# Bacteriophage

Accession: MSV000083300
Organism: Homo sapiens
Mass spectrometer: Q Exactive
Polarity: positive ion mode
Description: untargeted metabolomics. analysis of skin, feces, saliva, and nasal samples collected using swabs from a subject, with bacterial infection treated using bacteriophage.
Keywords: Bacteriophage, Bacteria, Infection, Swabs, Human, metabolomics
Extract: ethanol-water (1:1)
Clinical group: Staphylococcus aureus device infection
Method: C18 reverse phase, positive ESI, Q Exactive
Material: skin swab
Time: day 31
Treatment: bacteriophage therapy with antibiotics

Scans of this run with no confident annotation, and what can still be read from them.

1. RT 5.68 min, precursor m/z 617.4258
peaks = [(57.070,19,"C4H9+ from *CCCC"),(71.086,35,"C5H11+ from *CCCCC"),(85.101,21,"C6H13+ from *CCCCCC"),(87.044,21,"C4H7O2+"),(89.060,100,"C4H9O2+ from *CCOCCO"),(121.065,22,"C8H9O+"),(131.071,5,"C6H11O3+"),(133.086,56,"C6H13O3+ from *CCOCCOCCO"),(147.081,8,"C10H11O+"),(149.096,5,"C10H13O+"),(165.091,11,"C10H13O2+"),(177.113,9,"C8H17O4+ from *CCOCCOCCOCCO"),(247.206,16,"C17H27O+ from *CCOc1ccc(CCCCCCCCC)cc1"),(291.232,21,"C19H31O2+ from *CCOCCOc1ccc(CCCCCCCCC)cc1")]
-> Likely Nonoxynol-9, CCCCCCCCCc1ccc(OCCOCCOCCOCCOCCOCCOCCOCCOCCO)cc1 (C33H60O10, [M+H]+). Estimated probability 0.75.
Chance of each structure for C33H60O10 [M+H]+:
Nonoxynol-9, CCCCCCCCCc1ccc(OCCOCCOCCOCCOCCOCCOCCOCCOCCO)cc1 75%
CCC(C)CC(C)(CC)c1ccc(OCCOCCOCCOCCOCCOCCOCCOCCOCCO)cc1 4%
other 21%

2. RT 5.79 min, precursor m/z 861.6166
peaks = [(57.070,37,"C4H9+"),(69.070,4,"C5H9+"),(71.086,37,"C5H11+"),(73.065,10,"C4H9O+"),(83.086,4,"C6H11+"),(85.101,27,"C6H13+"),(87.044,20,"C4H7O2+"),(89.060,100,"C4H9O2+"),(99.117,4,"C7H15+"),(107.070,4),(117.091,12,"C6H13O2+"),(131.070,5,"C6H11O3+"),(133.086,57,"C6H13O3+"),(177.113,12,"C8H17O4+")]
-> Tentatively CCCCCCCCCCCCCOCCOCCOCCOCCOCCOCCOCCOCCOCCOCCOCCOCCOCCOCCOCCO or a related isomer (C43H88O16, [M+H]+). Estimated probability 0.58.
Chance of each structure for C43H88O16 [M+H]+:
CCCCCCCCCCCCCOCCOCCOCCOCCOCCOCCOCCOCCOCCOCCOCCOCCOCCOCCOCCO 58%
CC(C)CCCCCCCCCCOCCOCCOCCOCCOCCOCCOCCOCCOCCOCCOCCOCCOCCOCCOCCO 12%
other 30%

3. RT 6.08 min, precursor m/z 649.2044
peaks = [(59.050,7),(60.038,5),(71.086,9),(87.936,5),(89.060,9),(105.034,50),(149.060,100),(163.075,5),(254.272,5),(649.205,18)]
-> Fragments with one fitting formula: 89.060 C4H9O2+, 71.086 C5H11+.

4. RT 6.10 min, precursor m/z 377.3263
peaks = [(57.070,29,"C4H9+"),(69.070,2),(71.086,29,"C5H11+"),(73.065,3),(83.086,2),(85.101,21,"C6H13+"),(89.060,100),(99.117,2),(107.070,7,"C4H11O3+"),(133.086,37),(151.097,6,"C6H15O4+"),(177.112,6),(195.123,26,"C8H19O5+"),(377.326,5,"precursor")]
-> Tentatively 2-[2-[2-(2-tridecoxyethoxy)ethoxy]ethoxy]ethanol, CCCCCCCCCCCCCOCCOCCOCCOCCO or a related isomer (C21H44O5, [M+H]+). Likely class: Organooxygen compounds. Estimated probability 0.58.
Chance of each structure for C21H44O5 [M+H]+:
2-[2-[2-(2-tridecoxyethoxy)ethoxy]ethoxy]ethanol, CCCCCCCCCCCCCOCCOCCOCCOCCO 58%
other 42%

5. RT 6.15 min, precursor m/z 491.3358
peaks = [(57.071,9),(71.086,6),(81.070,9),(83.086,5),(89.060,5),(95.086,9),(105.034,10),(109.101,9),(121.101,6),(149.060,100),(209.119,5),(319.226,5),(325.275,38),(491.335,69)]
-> Fragments with one fitting formula: 121.101 C9H13+, 109.101 C8H13+, 95.086 C7H11+, 89.060 C4H9O2+, 81.070 C6H9+, 71.086 C5H11+. Tentative formulas, best first: C29H47O6+ (77% of fragment height).

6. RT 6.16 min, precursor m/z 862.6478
peaks = [(57.070,29,"C4H9+"),(71.086,31,"C5H11+"),(73.065,8,"C4H9O+"),(85.101,29,"C6H13+"),(87.044,11,"C4H7O2+"),(89.060,100,"C4H9O2+"),(91.970,6),(117.091,8,"C6H13O2+"),(131.070,9,"C6H11O3+"),(133.086,44,"C6H13O3+"),(175.096,7,"C8H15O4+"),(177.113,14,"C8H17O4+"),(407.098,7),(655.660,8)]
-> Tentatively CCCCCCCCCCCCCCCOCCOCCOCCOCCOCCOCCOCCOCCOCCOCCOCCOCCOCCOCCO or a related isomer (C43H88O15, [M+NH4]+). Likely class: Organooxygen compounds. Estimated probability 0.52.
Chance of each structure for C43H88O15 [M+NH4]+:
CCCCCCCCCCCCCCCOCCOCCOCCOCCOCCOCCOCCOCCOCCOCCOCCOCCOCCOCCO 52%
other 48%

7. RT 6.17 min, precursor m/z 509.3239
peaks = [(57.070,20,"C4H9+"),(71.086,17,"C5H11+"),(81.070,3,"C6H9+"),(85.102,14,"C6H13+"),(87.044,4,"C4H7O2+"),(89.060,59),(95.086,4,"C7H11+"),(97.101,3,"C7H13+"),(107.070,3,"C4H11O3+"),(125.096,3,"C8H13O+"),(133.086,24),(177.113,5),(491.312,3),(509.324,100,"precursor")]
-> Likely formula C30H46O5 ([M+Na]+, ion C30H46NaO5+). Another ion of the same compound would help confirm this. Estimated probability 0.89.

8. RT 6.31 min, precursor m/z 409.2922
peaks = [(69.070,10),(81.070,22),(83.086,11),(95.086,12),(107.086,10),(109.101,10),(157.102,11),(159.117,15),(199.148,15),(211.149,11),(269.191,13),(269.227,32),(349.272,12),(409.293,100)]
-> Losses from the precursor: C2H4O2 to 349.272. Fragments with one fitting formula: 159.117 C12H15+, 157.102 C12H13+, 109.101 C8H13+, 107.086 C8H11+, 95.086 C7H11+, 83.086 C6H11+, 81.070 C6H9+, 69.070 C5H9+. Tentative formulas, best first: C28H41S+ (90% of fragment height); C22H42NaO5+ (100% of fragment height).

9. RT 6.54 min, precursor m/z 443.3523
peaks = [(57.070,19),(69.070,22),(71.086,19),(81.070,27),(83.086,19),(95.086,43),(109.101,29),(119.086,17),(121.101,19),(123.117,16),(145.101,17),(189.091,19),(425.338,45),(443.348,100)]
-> Fragments with one fitting formula: 145.101 C11H13+, 123.117 C9H15+, 121.101 C9H13+, 119.086 C9H11+, 109.101 C8H13+, 95.086 C7H11+, 83.086 C6H11+, 81.070 C6H9+, 71.086 C5H11+, 69.070 C5H9+, 57.070 C4H9+.

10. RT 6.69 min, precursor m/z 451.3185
peaks = [(57.070,15,"C4H9+"),(69.070,11,"C5H9+"),(71.086,13,"C5H11+"),(81.070,15,"C6H9+"),(95.086,15,"C7H11+"),(109.101,14,"C8H13+"),(121.101,14,"C9H13+"),(133.101,10,"C10H13+"),(135.117,12,"C10H15+"),(143.070,32,"C7H11O3+"),(283.264,24,"C18H35O2+"),(284.267,47),(433.368,19),(451.319,100,"precursor")]
-> Best ion formula, uncertain: C28H44NaO3+. Another ion of the same compound would help confirm this. Estimated probability 0.53.

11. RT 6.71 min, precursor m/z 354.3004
peaks = [(60.045,27,"C2H6NO+"),(69.070,10,"C5H9+"),(81.070,9,"C6H9+"),(83.086,8,"C6H11+"),(95.016,12),(95.086,11,"C7H11+"),(97.101,9,"C7H13+"),(109.101,8,"C8H13+"),(142.159,10,"C9H20N+"),(263.237,11,"C18H31O+ (loss of C3H9NO2)"),(280.263,23,"C18H34NO+ (loss of C3H6O2)"),(312.290,99,"C19H38NO2+ (loss of C2H2O)"),(331.304,8),(354.300,100,"precursor")]
-> Likely formula C21H39NO3 ([M+H]+, ion C21H40NO3+). Likely class: Fatty Acyls. A better scan would help confirm this. Estimated probability 0.72.
Chance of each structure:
methyl 10-acetamido-9-hydroxyoctadecanoate, CCCCCCCCC(NC(C)=O)C(O)CCCCCCCC(=O)OC as [M+H-H2O]+ 16%
CCCCCCCCC1N=C(C)OC1CCCCCCCC(=O)OC as [M+H]+ 7%
methyl 8-[(2S,3R)-1-acetyl-3-octylaziridin-2-yl]octanoate, CCCCCCCCC1C(CCCCCCCC(=O)OC)N1C(C)=O as [M+H]+ 7%
CCCCCCCCC1OC(C)=NC1CCCCCCCC(=O)OC as [M+H]+ 6%
other 64%

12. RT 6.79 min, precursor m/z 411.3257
peaks = [(57.070,16,"C4H9+"),(69.070,47,"C5H9+"),(81.070,38,"C6H9+"),(95.086,39,"C7H11+"),(107.086,19,"C8H11+"),(109.101,28,"C8H13+"),(121.101,15,"C9H13+"),(135.117,15,"C10H15+"),(137.133,31,"C10H17+"),(149.133,15,"C11H17+"),(173.096,68,"C12H13O+"),(175.112,26,"C12H15O+"),(191.107,100,"C12H15O2+"),(393.311,32)]
-> Tentatively CC(C)C(C)C=CC(C)C1CCC2C3=C(CCC21C)C1(C)CCC(O)CC1=CC3=O or a related isomer (C28H42O2, [M+H]+). Estimated probability 0.52.
Chance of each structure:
CC(C)C(C)C=CC(C)C1CCC2C3=C(CCC21C)C1(C)CCC(O)CC1=CC3=O as [M+H]+ 44%
Ergosterol peroxide, CC(C)C(C)C=CC(C)C1CCC2C1(C)CCC1C23C=CC2(CC(O)CCC12C)OO3 as [M+H-H2O]+ 4%
other 52%

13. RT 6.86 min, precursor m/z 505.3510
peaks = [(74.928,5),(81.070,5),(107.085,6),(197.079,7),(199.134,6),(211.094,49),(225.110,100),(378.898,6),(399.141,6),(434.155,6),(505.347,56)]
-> Fragments with one fitting formula: 107.085 C8H11+, 81.070 C6H9+. Tentative formulas, best first: C28H50NaO6+ (67% of fragment height).

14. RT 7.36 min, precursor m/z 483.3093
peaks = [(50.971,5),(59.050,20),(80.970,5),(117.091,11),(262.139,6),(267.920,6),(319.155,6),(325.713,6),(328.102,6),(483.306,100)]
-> Fragments with one fitting formula: 117.091 C6H13O2+, 59.050 C3H7O+.

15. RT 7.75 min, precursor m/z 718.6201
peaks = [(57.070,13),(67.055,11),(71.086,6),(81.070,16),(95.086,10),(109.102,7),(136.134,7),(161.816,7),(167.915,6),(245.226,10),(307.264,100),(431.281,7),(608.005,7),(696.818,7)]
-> Tentative formulas, best first: C41H84NO8+ (52% of fragment height). Assuming C41H84NO8+: assigned ions: 307.264 C20H35O2+, 245.226 C18H29+, 109.102 C8H13+, 95.086 C7H11+, 81.070 C6H9+, 71.086 C5H11+, 67.055 C5H7+, 57.070 C4H9+.

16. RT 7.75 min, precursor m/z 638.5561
peaks = [(57.070,83,"C4H9+"),(59.050,51,"C3H7O+"),(71.086,100,"C5H11+"),(74.097,10),(85.101,67,"C6H13+"),(90.027,6),(99.117,6,"C7H15+"),(113.132,9,"C8H17+"),(117.091,34,"C6H13O2+"),(248.857,7),(255.266,8),(313.311,14,"C20H41O2+"),(385.092,8),(406.111,7)]
-> Likely formula C35H72O8 ([M+NH4]+, ion C35H76NO8+). Estimated probability 0.87.
Chance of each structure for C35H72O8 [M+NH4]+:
CCCCCCCCCCCCCCOCC(C)OCC(C)OCC(C)OCC(C)OCC(C)OCC(C)OCC(C)O (in silico) 16%
other 84%
